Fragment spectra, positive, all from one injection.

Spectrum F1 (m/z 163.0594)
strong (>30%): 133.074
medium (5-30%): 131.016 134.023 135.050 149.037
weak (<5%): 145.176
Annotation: Tentative composition C6H11O5+. A better scan would help confirm this. Some main peaks are unassigned, so the spectrum may be mixed. Eluted at 10.7 min.

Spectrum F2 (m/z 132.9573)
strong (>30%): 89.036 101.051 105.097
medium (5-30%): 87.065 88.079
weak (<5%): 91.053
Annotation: Likely inorganic or metal-containing ion. A better scan would help confirm this. Eluted at 10.7 min.

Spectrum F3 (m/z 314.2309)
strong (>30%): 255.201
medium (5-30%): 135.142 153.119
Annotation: Tentative composition C17H32NO4+. A better scan would help confirm this. Some main peaks are unassigned, so the spectrum may be mixed. Eluted at 10.7 min.

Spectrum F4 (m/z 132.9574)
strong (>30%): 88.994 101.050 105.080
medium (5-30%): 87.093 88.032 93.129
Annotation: Likely inorganic or metal-containing ion. A better scan would help confirm this. Eluted at 10.6 min.

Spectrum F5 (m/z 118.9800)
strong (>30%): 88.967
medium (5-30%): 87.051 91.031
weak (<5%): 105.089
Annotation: Likely inorganic or metal-containing ion. A better scan would help confirm this. Eluted at 10.7 min.

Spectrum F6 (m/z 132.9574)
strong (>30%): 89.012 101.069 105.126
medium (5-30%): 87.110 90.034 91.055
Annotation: Likely inorganic or metal-containing ion. A better scan would help confirm this. Eluted at 10.7 min.

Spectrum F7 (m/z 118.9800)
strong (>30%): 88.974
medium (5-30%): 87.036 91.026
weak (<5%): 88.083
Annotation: Likely inorganic or metal-containing ion. A better scan would help confirm this. Eluted at 10.6 min.

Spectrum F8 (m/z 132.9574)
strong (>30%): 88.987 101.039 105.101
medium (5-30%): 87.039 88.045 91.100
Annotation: Likely inorganic or metal-containing ion. A better scan would help confirm this. Eluted at 10.6 min.

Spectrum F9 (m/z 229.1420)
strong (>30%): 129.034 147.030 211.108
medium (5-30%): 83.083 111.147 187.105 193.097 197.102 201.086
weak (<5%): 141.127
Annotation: Tentative composition C12H21O4+. A better scan would help confirm this. Some main peaks are unassigned, so the spectrum may be mixed. Eluted at 10.7 min.

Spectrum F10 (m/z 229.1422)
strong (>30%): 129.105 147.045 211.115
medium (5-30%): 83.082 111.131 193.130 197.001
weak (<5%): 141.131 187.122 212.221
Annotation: Tentative composition C12H21O4+. A better scan would help confirm this. Some main peaks are unassigned, so the spectrum may be mixed. Eluted at 10.6 min.

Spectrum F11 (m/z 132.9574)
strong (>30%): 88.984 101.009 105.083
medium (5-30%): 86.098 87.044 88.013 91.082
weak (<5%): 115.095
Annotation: Likely inorganic or metal-containing ion. A better scan would help confirm this. Eluted at 10.6 min.

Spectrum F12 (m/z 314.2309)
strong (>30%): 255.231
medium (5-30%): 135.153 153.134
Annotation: Tentative composition C17H32NO4+. A better scan would help confirm this. Eluted at 10.7 min.
Peak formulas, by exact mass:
255.231 C16H31O2+ loss of CHNO2

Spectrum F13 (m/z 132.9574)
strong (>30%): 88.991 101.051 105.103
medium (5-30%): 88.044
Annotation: Likely inorganic or metal-containing ion. A better scan would help confirm this. Eluted at 10.7 min.

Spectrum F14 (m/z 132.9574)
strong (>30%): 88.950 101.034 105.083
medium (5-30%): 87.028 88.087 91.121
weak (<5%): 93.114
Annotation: Likely inorganic or metal-containing ion. A better scan would help confirm this. Eluted at 10.6 min.

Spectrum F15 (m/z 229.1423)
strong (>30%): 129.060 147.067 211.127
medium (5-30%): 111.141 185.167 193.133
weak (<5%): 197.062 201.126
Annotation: Tentative composition C12H21O4+. A better scan would help confirm this. Some main peaks are unassigned, so the spectrum may be mixed. Eluted at 10.6 min.

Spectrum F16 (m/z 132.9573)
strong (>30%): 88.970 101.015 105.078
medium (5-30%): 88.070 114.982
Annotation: Likely inorganic or metal-containing ion. A better scan would help confirm this. Eluted at 10.7 min.

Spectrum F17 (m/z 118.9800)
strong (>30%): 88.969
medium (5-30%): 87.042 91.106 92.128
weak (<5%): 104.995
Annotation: Likely inorganic or metal-containing ion. A better scan would help confirm this. Eluted at 10.6 min.

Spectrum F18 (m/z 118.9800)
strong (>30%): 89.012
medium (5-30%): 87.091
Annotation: Likely inorganic or metal-containing ion. A better scan would help confirm this. Eluted at 10.7 min.

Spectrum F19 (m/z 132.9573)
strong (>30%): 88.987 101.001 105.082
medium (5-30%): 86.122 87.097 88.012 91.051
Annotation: Likely inorganic or metal-containing ion. A better scan would help confirm this. Eluted at 10.7 min.

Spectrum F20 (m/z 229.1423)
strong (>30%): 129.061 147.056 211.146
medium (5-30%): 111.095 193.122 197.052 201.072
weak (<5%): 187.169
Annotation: Ion formula C12H21O4+; adduct and structure open. A better scan would help confirm this. Some main peaks are unassigned, so the spectrum may be mixed. Eluted at 10.6 min.

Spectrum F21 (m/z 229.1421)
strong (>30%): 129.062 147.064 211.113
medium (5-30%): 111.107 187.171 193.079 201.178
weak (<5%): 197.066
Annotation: Tentative composition C12H21O4+. A better scan would help confirm this. Some main peaks are unassigned, so the spectrum may be mixed. Eluted at 10.7 min.

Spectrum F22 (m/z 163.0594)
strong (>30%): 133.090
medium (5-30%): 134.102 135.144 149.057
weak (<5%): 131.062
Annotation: Tentative composition C6H11O5+. A better scan would help confirm this. Some main peaks are unassigned, so the spectrum may be mixed. Eluted at 10.7 min.

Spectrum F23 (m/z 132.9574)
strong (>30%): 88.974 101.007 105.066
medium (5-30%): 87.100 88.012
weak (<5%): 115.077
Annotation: Likely inorganic or metal-containing ion. A better scan would help confirm this. Eluted at 10.6 min.

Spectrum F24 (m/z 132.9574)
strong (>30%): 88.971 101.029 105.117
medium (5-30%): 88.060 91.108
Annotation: Likely inorganic or metal-containing ion. A better scan would help confirm this. Eluted at 10.7 min.

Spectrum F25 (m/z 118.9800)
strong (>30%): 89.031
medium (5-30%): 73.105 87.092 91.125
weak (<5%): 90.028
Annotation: Likely inorganic or metal-containing ion. A better scan would help confirm this. Eluted at 10.7 min.

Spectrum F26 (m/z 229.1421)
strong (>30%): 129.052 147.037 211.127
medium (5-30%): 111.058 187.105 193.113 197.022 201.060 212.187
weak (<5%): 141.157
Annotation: Tentative composition C12H21O4+. A better scan would help confirm this. Some main peaks are unassigned, so the spectrum may be mixed. Eluted at 10.6 min.

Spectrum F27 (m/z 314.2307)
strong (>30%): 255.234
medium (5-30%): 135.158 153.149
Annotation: Tentative composition C17H32NO4+. A better scan would help confirm this. Eluted at 10.7 min.
Peak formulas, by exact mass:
255.234 C16H31O2+ loss of CHNO2

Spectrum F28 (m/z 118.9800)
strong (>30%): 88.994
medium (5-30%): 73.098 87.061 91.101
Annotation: Likely inorganic or metal-containing ion. A better scan would help confirm this. Eluted at 10.6 min.

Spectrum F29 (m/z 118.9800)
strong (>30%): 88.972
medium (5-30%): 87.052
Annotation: Likely inorganic or metal-containing ion. A better scan would help confirm this. Eluted at 10.6 min.

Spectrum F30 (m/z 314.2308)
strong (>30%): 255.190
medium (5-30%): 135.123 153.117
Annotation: Tentative composition C17H32NO4+. A better scan would help confirm this. Some main peaks are unassigned, so the spectrum may be mixed. Eluted at 10.7 min.

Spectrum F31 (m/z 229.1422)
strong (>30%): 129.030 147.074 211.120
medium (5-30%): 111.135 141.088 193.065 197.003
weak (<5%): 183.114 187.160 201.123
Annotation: Tentative composition C12H21O4+. A better scan would help confirm this. Some main peaks are unassigned, so the spectrum may be mixed. Eluted at 10.6 min.

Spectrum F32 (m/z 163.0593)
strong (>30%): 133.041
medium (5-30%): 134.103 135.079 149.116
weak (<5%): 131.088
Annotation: Tentative composition C6H11O5+. A better scan would help confirm this. Some main peaks are unassigned, so the spectrum may be mixed. Eluted at 10.7 min.

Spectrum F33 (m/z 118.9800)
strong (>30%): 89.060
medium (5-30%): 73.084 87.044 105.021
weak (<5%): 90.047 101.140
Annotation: Likely inorganic or metal-containing ion. A better scan would help confirm this. Eluted at 10.8 min.

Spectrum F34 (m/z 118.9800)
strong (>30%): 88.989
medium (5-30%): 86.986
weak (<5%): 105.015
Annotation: Likely inorganic or metal-containing ion. A better scan would help confirm this. Eluted at 10.7 min.

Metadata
Organism: Homo sapiens
Acquired on: LTQ Orbitrap Velos (Thermo Scientific)
Study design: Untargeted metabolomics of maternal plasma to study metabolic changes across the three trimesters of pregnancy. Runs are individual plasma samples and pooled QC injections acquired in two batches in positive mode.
Material: maternal plasma
Study: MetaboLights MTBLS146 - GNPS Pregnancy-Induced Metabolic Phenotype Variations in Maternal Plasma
